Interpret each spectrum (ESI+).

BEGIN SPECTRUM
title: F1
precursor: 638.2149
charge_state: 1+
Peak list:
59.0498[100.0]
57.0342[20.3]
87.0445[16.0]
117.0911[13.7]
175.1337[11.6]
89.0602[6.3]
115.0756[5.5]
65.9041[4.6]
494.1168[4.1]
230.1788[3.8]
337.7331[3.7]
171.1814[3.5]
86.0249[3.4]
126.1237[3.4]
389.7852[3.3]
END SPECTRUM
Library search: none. No formula scored well. Fragments with one fitting formula: 117.0911 C6H13O2+, 87.0445 C4H7O2+, 59.0498 C3H7O+. Retention 656 s.

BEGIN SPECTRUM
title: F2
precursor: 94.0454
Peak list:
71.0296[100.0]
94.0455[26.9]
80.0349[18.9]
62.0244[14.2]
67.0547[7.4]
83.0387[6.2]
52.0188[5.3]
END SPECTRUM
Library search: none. No formula scored well. Retention 659 s.

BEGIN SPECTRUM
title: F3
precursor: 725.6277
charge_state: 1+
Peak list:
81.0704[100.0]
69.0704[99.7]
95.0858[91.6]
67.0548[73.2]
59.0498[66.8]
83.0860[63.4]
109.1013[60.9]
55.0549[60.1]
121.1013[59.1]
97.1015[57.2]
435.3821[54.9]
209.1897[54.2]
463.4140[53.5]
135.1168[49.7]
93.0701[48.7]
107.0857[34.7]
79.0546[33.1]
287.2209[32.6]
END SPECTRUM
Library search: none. Candidate ion formulas, none certain: C44H85O7+, score 0.87. Top candidate: [M+H]+ of C44H84O7. Fragments with one fitting formula: 95.0858 C7H11+, 81.0704 C6H9+, 69.0704 C5H9+. Retention 661 s.

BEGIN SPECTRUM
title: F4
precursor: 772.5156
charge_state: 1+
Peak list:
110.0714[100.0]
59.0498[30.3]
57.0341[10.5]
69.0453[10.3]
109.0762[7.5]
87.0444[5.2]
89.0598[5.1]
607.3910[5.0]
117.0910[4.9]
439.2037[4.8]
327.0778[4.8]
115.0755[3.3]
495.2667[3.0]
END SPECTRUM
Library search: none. No formula scored well. Fragments with one fitting formula: 110.0714 C5H8N3+, 59.0498 C3H7O+, 57.0341 C3H5O+. Retention 667 s.

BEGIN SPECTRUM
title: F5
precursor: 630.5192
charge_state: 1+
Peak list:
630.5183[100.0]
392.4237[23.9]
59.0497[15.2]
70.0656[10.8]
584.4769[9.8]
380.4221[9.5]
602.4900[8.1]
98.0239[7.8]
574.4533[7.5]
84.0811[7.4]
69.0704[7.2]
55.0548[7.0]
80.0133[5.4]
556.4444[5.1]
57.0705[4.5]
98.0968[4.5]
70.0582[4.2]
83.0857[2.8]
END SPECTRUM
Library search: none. No formula scored well. Mass differences fit C2H4 to 602.4900, C2H6O to 584.4769. Fragments with one fitting formula: 98.0239 C4H4NO2+, 70.0656 C4H8N+, 59.0497 C3H7O+. Retention 673 s.

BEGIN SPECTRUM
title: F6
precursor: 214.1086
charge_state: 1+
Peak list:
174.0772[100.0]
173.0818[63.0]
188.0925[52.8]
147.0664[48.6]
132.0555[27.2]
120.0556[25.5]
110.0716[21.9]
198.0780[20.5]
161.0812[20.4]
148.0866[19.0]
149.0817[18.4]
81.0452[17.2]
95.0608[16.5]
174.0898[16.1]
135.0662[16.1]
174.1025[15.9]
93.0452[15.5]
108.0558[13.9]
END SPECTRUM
Best ion formula, uncertain: C11H12N5+. The call may need more than this one scan. Retention 675 s.

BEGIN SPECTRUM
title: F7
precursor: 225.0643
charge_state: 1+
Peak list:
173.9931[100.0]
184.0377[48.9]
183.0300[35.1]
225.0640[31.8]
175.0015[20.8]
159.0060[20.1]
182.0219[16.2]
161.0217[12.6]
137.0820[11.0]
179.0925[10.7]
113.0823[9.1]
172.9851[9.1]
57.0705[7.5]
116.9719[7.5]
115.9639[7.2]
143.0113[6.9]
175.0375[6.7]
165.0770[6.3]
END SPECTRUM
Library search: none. No formula scored well. Fragments with one fitting formula: 137.0820 C6H9N4+, 113.0823 C4H9N4+, 57.0705 C4H9+. Retention 684 s.

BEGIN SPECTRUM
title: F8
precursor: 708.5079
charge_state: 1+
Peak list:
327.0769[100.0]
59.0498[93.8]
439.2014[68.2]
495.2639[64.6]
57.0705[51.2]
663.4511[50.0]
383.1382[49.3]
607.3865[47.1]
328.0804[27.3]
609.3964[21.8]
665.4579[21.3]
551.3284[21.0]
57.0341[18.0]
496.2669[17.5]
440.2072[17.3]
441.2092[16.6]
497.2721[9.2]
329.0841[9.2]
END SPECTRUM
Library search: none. No formula scored well. Mass differences fit C2H7N to 663.4511. Fragments with one fitting formula: 59.0498 C3H7O+, 57.0705 C4H9+, 57.0341 C3H5O+. Retention 685 s.

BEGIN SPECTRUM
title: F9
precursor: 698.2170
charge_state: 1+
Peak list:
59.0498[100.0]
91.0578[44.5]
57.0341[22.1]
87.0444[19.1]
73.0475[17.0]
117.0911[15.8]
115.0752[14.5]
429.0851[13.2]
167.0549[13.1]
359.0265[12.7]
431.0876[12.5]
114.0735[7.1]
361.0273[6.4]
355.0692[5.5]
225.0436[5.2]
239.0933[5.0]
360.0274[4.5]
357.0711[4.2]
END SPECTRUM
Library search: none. No formula scored well. Fragments with one fitting formula: 87.0444 C4H7O2+, 59.0498 C3H7O+, 57.0341 C3H5O+. Retention 689 s.

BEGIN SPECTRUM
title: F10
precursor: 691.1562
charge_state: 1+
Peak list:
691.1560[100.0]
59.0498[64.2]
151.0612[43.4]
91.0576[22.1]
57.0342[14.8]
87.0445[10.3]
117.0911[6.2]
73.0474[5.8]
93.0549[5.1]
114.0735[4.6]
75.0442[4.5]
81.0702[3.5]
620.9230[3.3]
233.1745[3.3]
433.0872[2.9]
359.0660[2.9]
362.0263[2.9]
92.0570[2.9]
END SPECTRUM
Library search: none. No formula scored well. Fragments with one fitting formula: 151.0612 C6H7N4O+, 87.0445 C4H7O2+, 59.0498 C3H7O+. Retention 694 s.

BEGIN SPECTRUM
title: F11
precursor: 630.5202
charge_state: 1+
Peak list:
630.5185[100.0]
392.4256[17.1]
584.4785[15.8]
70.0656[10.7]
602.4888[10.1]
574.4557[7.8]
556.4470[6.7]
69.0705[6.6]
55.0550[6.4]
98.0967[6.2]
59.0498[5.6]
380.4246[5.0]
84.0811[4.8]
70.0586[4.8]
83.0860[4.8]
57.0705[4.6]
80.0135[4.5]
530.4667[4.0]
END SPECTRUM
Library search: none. Candidate ion formulas, none certain: C38H68N3O4+, score 0.43. Mass differences fit C2H4 to 602.4888, C2H6O to 584.4785. Fragments with one fitting formula: 98.0967 C6H12N+, 70.0656 C4H8N+, 69.0705 C5H9+. Retention 704 s.

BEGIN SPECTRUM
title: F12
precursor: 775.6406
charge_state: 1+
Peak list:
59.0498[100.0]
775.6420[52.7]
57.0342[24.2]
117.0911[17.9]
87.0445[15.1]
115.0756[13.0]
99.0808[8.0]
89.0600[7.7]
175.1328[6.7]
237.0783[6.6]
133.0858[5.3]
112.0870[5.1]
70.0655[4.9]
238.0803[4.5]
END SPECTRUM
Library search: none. No formula scored well. Fragments with one fitting formula: 117.0911 C6H13O2+, 59.0498 C3H7O+, 57.0342 C3H5O+. Retention 705 s.

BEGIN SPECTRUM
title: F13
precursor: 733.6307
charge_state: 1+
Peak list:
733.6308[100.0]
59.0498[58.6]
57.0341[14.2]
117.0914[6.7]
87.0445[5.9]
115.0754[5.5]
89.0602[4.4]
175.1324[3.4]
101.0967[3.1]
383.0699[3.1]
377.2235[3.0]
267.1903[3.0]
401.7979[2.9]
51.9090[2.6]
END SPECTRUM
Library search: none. Candidate ion formulas, none certain: C41H85N2O8+, score 0.20; C44H86NaO6+, score 0.17. Fragments with one fitting formula: 117.0914 C6H13O2+, 59.0498 C3H7O+, 57.0341 C3H5O+. Retention 709 s.

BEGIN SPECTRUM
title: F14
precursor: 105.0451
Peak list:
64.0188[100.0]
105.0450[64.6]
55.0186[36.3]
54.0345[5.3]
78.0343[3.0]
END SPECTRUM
Best ion formula, uncertain: C6H5N2+. This scan alone may not settle the call. Retention 714 s.

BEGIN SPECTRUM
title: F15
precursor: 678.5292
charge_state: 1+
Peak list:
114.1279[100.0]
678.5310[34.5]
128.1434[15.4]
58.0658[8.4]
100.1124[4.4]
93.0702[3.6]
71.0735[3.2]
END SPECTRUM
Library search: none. Candidate ion formulas, none certain: C40H72NO7+, score 0.86. Top candidate: [M+H]+ of C40H71NO7. If C40H72NO7+: assigned ions: 128.1434 C8H18N+, 114.1279 C7H16N+. Retention 723 s.

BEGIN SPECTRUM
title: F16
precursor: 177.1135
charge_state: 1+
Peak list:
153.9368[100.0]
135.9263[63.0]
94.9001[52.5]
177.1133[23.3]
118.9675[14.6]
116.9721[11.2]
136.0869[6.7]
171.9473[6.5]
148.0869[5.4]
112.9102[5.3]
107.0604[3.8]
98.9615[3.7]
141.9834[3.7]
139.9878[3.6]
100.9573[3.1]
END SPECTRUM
Composition C9H13N4+; not identified further. This scan alone may not settle the call. Much of the strong signal is not assigned to this ion. Retention 727 s.

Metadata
MS platform: Q Exactive Plus
State: CA
Extract: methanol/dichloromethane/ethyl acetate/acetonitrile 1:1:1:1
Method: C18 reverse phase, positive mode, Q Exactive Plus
Setting: city: Ladera Ranch
Material: backyard soil
Dataset: Universtiy of Oklahoma USA soils 2019
